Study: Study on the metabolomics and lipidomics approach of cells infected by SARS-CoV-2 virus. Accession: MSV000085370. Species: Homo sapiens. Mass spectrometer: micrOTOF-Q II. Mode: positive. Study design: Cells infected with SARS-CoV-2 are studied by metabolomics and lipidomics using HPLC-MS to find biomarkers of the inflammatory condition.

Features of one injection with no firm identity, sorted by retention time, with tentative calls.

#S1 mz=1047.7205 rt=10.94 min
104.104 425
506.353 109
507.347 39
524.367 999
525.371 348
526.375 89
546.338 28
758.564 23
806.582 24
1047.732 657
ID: Composition C52H109N2O14P2+; not identified further. Much of the strong signal is not assigned to this ion.

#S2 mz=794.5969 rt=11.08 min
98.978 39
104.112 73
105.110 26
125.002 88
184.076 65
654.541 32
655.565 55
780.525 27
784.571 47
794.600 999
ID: Likely the lipid PC O-38:4;O (C46H86NO8P, [M+H-H2O]+).

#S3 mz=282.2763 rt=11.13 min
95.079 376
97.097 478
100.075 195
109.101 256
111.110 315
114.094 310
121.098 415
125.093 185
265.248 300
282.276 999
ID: Assigned ions: 109.101 C8H13+, 100.075 C5H10NO+. Ion C18H36NO+, likely [M+H]+ of C18H35NO; structure open. Much of the strong signal is not assigned to this ion.

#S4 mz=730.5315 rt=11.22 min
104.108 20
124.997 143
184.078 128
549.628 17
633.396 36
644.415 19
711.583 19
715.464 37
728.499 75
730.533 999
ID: Composition C40H77NO8P+; not identified further.

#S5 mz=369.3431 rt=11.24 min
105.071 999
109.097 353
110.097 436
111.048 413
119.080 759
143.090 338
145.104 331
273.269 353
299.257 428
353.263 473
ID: Fragments with one fitting formula: 119.080 C4H11N2O2+. Formula: undetermined. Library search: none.

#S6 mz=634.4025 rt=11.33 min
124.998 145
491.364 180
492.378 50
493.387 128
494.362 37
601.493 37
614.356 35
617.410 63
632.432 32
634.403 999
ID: Neutral losses: C2H8NO4P to 493.387. Ion formula probably C32H61NO9P+.

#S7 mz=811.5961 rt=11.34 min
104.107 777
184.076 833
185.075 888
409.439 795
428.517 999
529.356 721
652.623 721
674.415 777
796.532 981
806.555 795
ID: Fragments with one fitting formula: 104.107 C5H14NO+. Formula: undetermined. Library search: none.

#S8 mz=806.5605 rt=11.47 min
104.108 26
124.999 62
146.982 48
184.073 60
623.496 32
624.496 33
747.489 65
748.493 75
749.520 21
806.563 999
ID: Neutral losses: C3H9N to 747.489. Ion formula probably C46H81NO8P+. Likely class: Glycerophospholipids.

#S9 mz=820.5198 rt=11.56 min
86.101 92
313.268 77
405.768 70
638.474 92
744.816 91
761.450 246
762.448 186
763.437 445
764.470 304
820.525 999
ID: Neutral losses: C3H9N to 761.450. Formula: undetermined. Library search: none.

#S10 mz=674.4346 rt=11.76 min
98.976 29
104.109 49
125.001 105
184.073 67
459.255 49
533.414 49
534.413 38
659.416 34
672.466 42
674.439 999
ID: Ion formula probably C35H65NO9P+.

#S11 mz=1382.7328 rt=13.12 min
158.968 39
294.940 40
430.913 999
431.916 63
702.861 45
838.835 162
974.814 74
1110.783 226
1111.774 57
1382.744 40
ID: Reads as salt cluster ion (C17H8O25F24P2Na11+).

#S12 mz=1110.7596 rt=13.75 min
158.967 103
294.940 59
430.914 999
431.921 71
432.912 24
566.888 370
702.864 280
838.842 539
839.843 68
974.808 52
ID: Reads as salt cluster ion (C13H15N2O33Na15K+).

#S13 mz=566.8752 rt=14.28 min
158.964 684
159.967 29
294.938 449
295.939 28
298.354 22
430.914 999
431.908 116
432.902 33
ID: Reads as inorganic or metal-containing ion.

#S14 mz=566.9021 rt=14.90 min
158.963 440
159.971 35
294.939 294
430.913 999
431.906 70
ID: Reads as inorganic or metal-containing ion.

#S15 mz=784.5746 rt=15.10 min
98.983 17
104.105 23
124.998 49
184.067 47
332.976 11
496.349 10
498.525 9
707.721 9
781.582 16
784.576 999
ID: Ion formula probably C44H83NO8P+.

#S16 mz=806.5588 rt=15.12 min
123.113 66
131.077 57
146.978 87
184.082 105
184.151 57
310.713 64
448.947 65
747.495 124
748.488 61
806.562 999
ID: Ion formula probably C44H82NNaO8P+.

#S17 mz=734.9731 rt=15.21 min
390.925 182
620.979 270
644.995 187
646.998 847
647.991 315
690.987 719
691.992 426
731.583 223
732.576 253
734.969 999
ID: Neutral losses: CO2 to 690.987. Formula: undetermined. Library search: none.
